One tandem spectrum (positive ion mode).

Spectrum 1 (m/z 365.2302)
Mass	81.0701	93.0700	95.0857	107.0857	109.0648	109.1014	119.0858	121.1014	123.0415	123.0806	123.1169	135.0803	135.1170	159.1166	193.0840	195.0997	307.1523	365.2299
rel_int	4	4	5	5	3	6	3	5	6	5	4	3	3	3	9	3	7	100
ann	C6H9+	C7H9+	C7H11+	C8H11+	C7H9O+	C8H13+	C9H11+	C9H13+	C5H8NaO2+	C8H11O+	C9H15+	C9H11O+	C10H15+	C12H15+	C9H14NaO3+	C9H16NaO3+	C15H24NaO5+ loss of C4H10	precursor
What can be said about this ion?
Ion formula probably C19H34NaO5+. Another ion of the same compound would help confirm this. RT = 10.5 min

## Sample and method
Source given for the study: environmental samples
Mass spectrometer: Q Exactive
Preparation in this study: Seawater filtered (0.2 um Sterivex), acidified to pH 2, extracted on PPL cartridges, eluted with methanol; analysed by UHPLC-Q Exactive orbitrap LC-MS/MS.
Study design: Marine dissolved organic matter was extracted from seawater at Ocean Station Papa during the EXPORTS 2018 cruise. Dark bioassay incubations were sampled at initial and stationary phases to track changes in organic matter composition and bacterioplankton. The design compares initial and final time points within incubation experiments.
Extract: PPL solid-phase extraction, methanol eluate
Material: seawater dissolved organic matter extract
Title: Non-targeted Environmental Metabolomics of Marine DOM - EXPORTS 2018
